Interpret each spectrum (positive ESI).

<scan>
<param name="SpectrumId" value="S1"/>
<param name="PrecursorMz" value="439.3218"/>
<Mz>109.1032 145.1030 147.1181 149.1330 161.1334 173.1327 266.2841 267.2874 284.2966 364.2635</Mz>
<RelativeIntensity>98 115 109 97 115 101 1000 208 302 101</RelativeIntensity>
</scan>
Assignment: Ion formula probably C29H43O3+. Another ion of the same compound would help confirm this. Retention 7.1 min.

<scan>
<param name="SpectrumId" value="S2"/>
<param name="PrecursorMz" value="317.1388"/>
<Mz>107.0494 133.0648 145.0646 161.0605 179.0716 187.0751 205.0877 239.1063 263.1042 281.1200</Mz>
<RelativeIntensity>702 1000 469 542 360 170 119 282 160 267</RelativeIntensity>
<annotation>"C7H7O+" "C9H9O+" "C10H9O+" "C10H9O2+" "C10H11O3+" "C12H11O2+" "" "C16H15O2+" "" ""</annotation>
</scan>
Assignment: Ion formula probably C18H21O5+. Another ion of the same compound would help confirm this. Retention 4.4 min.

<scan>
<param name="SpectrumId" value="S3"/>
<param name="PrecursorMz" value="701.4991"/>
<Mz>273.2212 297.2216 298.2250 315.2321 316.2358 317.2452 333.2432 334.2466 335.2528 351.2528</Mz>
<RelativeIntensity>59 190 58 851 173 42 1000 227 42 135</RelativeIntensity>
<annotation>"C19H29O+" "C21H29O+" "" "C21H31O2+" "" "" "C21H33O3+" "" "" "C21H35O4+"</annotation>
</scan>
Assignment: Ion formula probably C42H69O8+. Class: Steroids and steroid derivatives. Retention 6.0 min.

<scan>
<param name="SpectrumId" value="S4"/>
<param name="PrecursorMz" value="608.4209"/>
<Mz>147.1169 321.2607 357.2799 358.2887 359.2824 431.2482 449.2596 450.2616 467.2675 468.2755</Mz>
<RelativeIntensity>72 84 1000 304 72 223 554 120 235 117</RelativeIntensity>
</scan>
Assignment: By mass alone: 147.1169 C11H15+. Retention 6.8 min.

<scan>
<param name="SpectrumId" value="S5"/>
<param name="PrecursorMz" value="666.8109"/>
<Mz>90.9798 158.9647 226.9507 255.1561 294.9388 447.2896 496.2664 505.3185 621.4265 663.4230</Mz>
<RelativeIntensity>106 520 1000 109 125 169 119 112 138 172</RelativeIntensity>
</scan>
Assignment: Likely inorganic or metal-containing ion. A better scan would help confirm this. Retention 11.9 min.

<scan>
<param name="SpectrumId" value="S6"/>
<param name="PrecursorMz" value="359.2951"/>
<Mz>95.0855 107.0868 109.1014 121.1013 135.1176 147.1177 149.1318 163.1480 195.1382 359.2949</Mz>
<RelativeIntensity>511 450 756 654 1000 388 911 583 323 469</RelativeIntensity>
<annotation>"C7H11+" "" "C8H13+" "C9H13+" "C10H15+" "C11H15+" "C11H17+" "C12H19+" "C12H19O2+" "C24H39O2+ precursor"</annotation>
</scan>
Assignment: Tentatively Lithocholic acid, CC(CCC(=O)O)C1CCC2C3CCC4CC(O)CCC4(C)C3CCC12C (C24H40O3, [M+H-H2O]+). Class: Steroids and steroid derivatives. Retention 7.5 min.
Structure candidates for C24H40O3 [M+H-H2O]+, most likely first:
- Lithocholic acid, CC(CCC(=O)O)C1CCC2C3CCC4CC(O)CCC4(C)C3CCC12C (0.59)
- CC(CCC(=O)O)C1CCC2C3CCC4CCCC(O)C4(C)C3CCC12C (0.04)
- 7alpha-Hydroxy-5beta-cholan-24-oic Acid, CC(CCC(=O)O)C1CCC2C3C(O)CC4CCCCC4(C)C3CCC12C (0.03)
- other (0.34)

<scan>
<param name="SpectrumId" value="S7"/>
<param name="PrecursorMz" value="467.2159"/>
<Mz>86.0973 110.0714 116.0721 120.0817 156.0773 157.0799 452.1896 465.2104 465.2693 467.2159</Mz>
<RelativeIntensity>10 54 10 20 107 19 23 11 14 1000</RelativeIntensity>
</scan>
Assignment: Composition C24H32N2NaO6+; not identified further. Another ion of the same compound would help confirm this. Retention 4.5 min.

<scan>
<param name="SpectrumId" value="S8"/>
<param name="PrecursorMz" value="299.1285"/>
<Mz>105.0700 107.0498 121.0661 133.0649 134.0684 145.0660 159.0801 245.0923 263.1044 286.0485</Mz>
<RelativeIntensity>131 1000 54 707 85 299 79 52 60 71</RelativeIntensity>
<annotation>"C8H9+" "C7H7O+" "" "C9H9O+" "" "C10H9O+" "C11H11O+" "" "" ""</annotation>
</scan>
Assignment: Ion formula probably C18H19O4+. Another ion of the same compound would help confirm this. Retention 5.2 min.

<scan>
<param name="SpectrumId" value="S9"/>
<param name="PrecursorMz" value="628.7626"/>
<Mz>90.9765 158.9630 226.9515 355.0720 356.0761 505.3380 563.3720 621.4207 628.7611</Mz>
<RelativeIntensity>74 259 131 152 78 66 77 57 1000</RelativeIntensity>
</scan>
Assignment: Likely inorganic or metal-containing ion. Retention 11.2 min.

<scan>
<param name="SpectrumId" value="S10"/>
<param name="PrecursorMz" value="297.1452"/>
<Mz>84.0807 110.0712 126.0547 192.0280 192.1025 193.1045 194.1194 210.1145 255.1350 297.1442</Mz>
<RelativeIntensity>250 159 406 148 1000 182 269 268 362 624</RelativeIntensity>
<annotation>"C5H10N+" "" "C6H8NO2+" "" "C11H14NO2+" "" "" "" "C12H19N2O4+" "C14H21N2O5+ precursor"</annotation>
</scan>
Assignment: Likely formula C14H20N2O5 ([M+H]+, ion C14H21N2O5+). Class: Carboxylic acids and derivatives. Retention 3.3 min.
Structure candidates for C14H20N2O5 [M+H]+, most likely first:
- CC(=O)NC(CCCCn1cc(O)c(=O)cc1C)C(=O)O (in silico) (0.07)
- CC(=O)NC(CCCCn1ccc(=O)c(O)c1C)C(=O)O (in silico) (0.05)
- CC(=O)NC(CCCCNCC(=O)c1ccco1)C(=O)O (in silico) (0.04)
- other (0.84)

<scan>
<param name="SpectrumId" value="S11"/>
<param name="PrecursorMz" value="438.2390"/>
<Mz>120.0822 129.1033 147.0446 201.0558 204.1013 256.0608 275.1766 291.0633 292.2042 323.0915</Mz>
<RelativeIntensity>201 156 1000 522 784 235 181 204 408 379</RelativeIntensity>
<annotation>"" "C6H13N2O+" "C9H7O2+" "C12H9O3+" "C12H14NO2+" "C14H10NO4+" "C16H23N2O2+" "" "C18H28O3+•" ""</annotation>
</scan>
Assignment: [M+H]+ of C25H31N3O4; probably Dicoumaroyl Spermidine, O=C(C=Cc1ccc(O)cc1)NCCCCNCCCNC(=O)C=Cc1ccc(O)cc1 or a near isomer. Retention 4.1 min.
Structure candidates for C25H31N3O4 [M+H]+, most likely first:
- Dicoumaroyl Spermidine, O=C(C=Cc1ccc(O)cc1)NCCCCNCCCNC(=O)C=Cc1ccc(O)cc1 (0.39)
- O=C1CC(c2ccc(O)cc2)NCCCN(C(=O)C=Cc2ccc(O)cc2)CCCCN1 (0.10)
- other (0.51)

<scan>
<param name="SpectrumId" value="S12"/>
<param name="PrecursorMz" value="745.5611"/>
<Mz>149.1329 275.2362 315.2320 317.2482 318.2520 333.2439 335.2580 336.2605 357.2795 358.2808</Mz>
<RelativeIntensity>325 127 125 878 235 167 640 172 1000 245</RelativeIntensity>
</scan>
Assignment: By mass alone: 149.1329 C11H17+. Retention 6.2 min.

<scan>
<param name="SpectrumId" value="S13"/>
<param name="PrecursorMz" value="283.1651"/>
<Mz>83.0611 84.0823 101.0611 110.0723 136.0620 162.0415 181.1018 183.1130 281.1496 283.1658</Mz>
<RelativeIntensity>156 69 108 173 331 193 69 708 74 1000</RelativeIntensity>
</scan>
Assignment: By mass alone: 136.0620 C5H6N5+, 83.0611 C4H7N2+. Often a marker: 136.0620 (protonated adenine); isomers are possible. Retention 3.4 min.

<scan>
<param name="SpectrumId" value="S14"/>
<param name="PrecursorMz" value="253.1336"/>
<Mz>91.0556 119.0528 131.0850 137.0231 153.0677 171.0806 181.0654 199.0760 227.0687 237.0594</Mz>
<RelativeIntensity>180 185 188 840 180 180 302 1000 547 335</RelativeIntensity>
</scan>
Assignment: By mass alone: 131.0850 C10H11+. Retention 4.7 min.

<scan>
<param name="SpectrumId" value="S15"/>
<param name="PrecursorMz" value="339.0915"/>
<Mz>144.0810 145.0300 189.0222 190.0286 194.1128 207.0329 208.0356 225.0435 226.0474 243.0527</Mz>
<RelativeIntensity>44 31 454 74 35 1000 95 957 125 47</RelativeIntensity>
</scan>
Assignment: Likely siloxane background ion. Retention 4.8 min.

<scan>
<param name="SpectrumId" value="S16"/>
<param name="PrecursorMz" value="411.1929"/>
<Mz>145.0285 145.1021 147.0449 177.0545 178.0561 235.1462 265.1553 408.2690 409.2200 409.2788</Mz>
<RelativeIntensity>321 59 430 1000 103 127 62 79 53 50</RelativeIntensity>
<annotation>"C9H5O2+" "C11H13+" "C9H7O2+ coumaroyl acylium" "C10H9O3+ feruloyl acylium" "" "" "C14H21N2O3+" "" "" ""</annotation>
</scan>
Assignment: Likely COc1cc(C=CC(=O)NCCCCNC(=O)C=Cc2ccc(O)cc2)ccc1O (C23H26N2O5, [M+H]+). Class: Cinnamic acids and derivatives. Retention 4.8 min.
Structure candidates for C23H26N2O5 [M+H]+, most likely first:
- COc1cc(C=CC(=O)NCCCCNC(=O)C=Cc2ccc(O)cc2)ccc1O (0.76)
- other (0.24)

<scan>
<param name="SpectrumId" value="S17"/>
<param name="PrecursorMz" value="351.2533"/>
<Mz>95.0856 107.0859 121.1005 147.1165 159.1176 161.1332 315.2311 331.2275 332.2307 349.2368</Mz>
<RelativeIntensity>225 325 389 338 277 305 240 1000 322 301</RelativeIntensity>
<annotation>"C7H11+" "C8H11+" "C9H13+" "C11H15+" "C12H15+" "C12H17+" "C21H31O2+" "" "" ""</annotation>
</scan>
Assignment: Likely formula C21H34O4 ([M+H]+, ion C21H35O4+). Retention 6.1 min.
Structure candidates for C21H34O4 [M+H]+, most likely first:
- Tetrahydrocorticosterone, CC12CC(O)C3C(CCC4CC(O)CCC43C)C1CCC2C(=O)CO (0.35)
- CC12CCC(O)CC1CCC1C2CCC2(C)C1CCC2(O)CC(=O)O (0.11)
- Tetrahydrodeoxycortisol, CC12CCC(O)CC1CCC1C2CCC2(C)C1CCC2(O)C(=O)CO (0.10)
- Pregnanetriolone, CC(O)C1(O)CCC2C3CCC4CC(O)CCC4(C)C3C(=O)CC21C (0.05)
- 3,16,17-trihydroxy-17-acetyl-androstane, CC(=O)C1(O)C(O)CC2C3CCC4CC(O)CCC4(C)C3CCC21C (0.03)
- other (0.36)

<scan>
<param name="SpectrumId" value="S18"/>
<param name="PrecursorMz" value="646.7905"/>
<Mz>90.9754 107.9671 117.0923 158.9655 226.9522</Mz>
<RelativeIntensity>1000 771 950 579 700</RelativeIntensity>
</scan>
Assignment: Likely inorganic or metal-containing ion. Retention 11.5 min.

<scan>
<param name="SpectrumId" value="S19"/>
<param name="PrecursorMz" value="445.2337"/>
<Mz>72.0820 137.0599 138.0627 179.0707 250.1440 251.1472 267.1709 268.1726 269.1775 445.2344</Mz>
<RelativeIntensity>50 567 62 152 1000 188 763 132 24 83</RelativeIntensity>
<annotation>"" "C8H9O2+" "" "C10H11O3+" "C14H20NO3+" "" "C14H23N2O3+" "" "" "C24H33N2O6+ precursor"</annotation>
</scan>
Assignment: Tentatively JBIR-94, COc1cc(CCC(=O)NCCCCNC(=O)CCc2ccc(O)c(OC)c2)ccc1O (C24H32N2O6, [M+H]+). Class: Phenols. Retention 4.5 min.
Structure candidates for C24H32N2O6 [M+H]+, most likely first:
- JBIR-94, COc1cc(CCC(=O)NCCCCNC(=O)CCc2ccc(O)c(OC)c2)ccc1O (0.67)
- other (0.33)

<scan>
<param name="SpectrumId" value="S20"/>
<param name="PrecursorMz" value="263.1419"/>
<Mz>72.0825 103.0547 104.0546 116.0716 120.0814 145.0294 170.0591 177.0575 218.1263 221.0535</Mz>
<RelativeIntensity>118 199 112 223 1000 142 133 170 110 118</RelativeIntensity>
<annotation>"" "C8H7+" "" "C5H10NO2+" "C8H10N+" "" "" "C7H13O3S+" "" ""</annotation>
</scan>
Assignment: Likely formula C11H22N2O3S ([M+H]+, ion C11H23N2O3S+). Class: Carboxylic acids and derivatives. A better scan would help confirm this. Retention 3.6 min.

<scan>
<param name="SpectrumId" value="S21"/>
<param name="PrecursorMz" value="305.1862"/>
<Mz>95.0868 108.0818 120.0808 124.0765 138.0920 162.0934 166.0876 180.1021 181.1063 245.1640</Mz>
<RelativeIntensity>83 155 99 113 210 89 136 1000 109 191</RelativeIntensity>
<annotation>"" "C7H10N+" "C8H10N+" "C7H10NO+" "C8H12NO+" "" "" "C10H14NO2+" "" ""</annotation>
</scan>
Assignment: Likely formula C17H24N2O3 ([M+H]+, ion C17H25N2O3+). A better scan would help confirm this. Retention 4.5 min.

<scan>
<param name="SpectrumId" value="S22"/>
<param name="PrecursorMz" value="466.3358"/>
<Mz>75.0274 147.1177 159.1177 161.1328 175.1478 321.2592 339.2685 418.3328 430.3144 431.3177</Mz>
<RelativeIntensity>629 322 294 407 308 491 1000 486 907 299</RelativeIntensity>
<annotation>"C3H7S+" "C11H15+" "C12H15+" "C12H17+" "C13H19+" "C24H33+" "C24H35O+" "C26H44NO3+" "C27H44NOS+" ""</annotation>
</scan>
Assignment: Tentatively CSCCNC(=O)CCC(C)C1CCC2C3CCC4CC(O)CCC4(C)C3CC(O)C12C or a related isomer (C27H47NO3S, [M+H]+). Class: Steroids and steroid derivatives. Retention 6.2 min.
Structure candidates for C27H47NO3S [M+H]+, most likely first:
- CSCCNC(=O)CCC(C)C1CCC2C3CCC4CC(O)CCC4(C)C3CC(O)C12C (0.33)
- CSCCNC(=O)CCC(C)C1CCC2C3C(O)CC4CC(O)CCC4(C)C3CCC12C (0.06)
- other (0.61)

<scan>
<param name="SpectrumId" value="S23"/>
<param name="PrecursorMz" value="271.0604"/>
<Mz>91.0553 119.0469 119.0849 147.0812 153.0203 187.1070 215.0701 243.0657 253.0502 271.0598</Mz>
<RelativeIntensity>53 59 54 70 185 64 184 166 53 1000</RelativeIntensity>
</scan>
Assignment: Composition C15H11O5+; not identified further. Retention 5.1 min.

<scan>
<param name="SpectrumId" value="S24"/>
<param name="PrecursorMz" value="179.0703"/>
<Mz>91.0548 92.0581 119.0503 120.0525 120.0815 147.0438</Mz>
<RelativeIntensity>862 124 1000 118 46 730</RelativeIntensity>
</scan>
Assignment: Mass differences fit CH4O to 147.0438, C2H4O2 to 119.0503. By mass alone: 91.0548 C7H7+. Often a marker: 91.0548 (benzyl or tropylium); isomers are possible. Retention 4.9 min.

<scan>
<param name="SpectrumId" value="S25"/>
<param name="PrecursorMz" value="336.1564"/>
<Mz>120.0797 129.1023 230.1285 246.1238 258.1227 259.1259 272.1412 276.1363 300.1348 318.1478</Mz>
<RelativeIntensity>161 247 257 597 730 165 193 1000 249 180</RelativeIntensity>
<annotation>"" "C6H13N2O+" "C13H16N3O+" "C13H16N3O2+" "C11H18N2O5+•" "" "" "" "C16H18N3O3+" ""</annotation>
</scan>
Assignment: Likely formula C16H21N3O5 ([M+H]+, ion C16H22N3O5+). Retention 3.5 min.

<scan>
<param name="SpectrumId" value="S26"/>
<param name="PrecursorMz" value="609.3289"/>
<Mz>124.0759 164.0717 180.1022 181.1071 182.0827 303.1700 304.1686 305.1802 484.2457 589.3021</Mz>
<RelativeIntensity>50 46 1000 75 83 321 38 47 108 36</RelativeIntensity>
<annotation>"C7H10NO+" "C9H10NO2+" "C10H14NO2+" "" "" "C17H23N2O3+" "" "" "C26H34N3O6+" ""</annotation>
</scan>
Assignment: Likely formula C33H44N4O7 ([M+H]+, ion C33H45N4O7+). Class: Tetrapyrroles and derivatives. Retention 5.3 min.
Structure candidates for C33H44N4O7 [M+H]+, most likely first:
- CCC1=C(C)C(Cc2[nH]c(Cc3[nH]c(CC4NC(=O)C(C)=C4CCO)c(C)c3CCC(=O)O)c(CCC(=O)O)c2C)NC1=O (0.30)
- CC=C1C(=O)NC(Cc2[nH]c(Cc3[nH]c(=CC4NC(=O)C(C)C4CC)c(=CO)c3CCC(=O)O)c(CCC(=O)O)c2C)C1C (0.04)
- CCC1C(=O)NC(Cc2[nH]c(Cc3[nH]c(C=C4NC(=O)C(C)C4CC)c(C)c3CCC(=O)O)c(CCC(=O)O)c2C)C1=CO (0.04)
- other (0.62)

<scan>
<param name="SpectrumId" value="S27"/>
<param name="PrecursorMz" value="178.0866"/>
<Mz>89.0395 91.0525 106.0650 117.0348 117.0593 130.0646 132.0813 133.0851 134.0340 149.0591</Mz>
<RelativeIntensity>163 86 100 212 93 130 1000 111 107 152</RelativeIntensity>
<annotation>"C7H5+" "" "C7H8N+" "" "" "C9H8N+" "C9H10N+" "" "" "C9H9O2+"</annotation>
</scan>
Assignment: Ion formula probably C10H12NO2+. This spectrum alone may not be enough to confirm it. Retention 4.1 min.
Structure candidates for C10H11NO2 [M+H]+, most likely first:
- 1,2,3,4-tetrahydroquinoline-2-carboxylic acid, O=C(O)C1CCc2ccccc2N1 (0.28)
- 1,2,3,4-tetrahydroquinolin-2-yl formate, O=COC1CCc2ccccc2N1 (0.03)
- other (0.69)

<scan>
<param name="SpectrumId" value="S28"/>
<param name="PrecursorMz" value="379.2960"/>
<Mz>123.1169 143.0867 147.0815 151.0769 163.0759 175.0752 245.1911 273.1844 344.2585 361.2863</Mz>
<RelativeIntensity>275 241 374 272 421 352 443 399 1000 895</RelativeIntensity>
<annotation>"C9H15+" "C11H11+" "C10H11O+" "" "C10H11O2+" "C11H11O2+" "C17H25O+" "" "C22H34NO2+" "C22H37N2O2+"</annotation>
</scan>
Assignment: Ion formula probably C22H39N2O3+. Retention 5.5 min.

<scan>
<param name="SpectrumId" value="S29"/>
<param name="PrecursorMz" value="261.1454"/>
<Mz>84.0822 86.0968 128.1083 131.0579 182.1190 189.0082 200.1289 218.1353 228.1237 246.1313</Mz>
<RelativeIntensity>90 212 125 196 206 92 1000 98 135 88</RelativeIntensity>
<annotation>"" "C5H12N+" "" "" "" "" "C10H18NO3+" "" "" ""</annotation>
</scan>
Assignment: Ion formula probably C11H21N2O5+. Retention 0.8 min.

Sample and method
Organism or sample type: Rattus norvegicus
Acquired on: impact
Preparation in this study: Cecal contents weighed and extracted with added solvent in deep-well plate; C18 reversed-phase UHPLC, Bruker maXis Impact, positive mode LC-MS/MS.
Material: cecal content
Method: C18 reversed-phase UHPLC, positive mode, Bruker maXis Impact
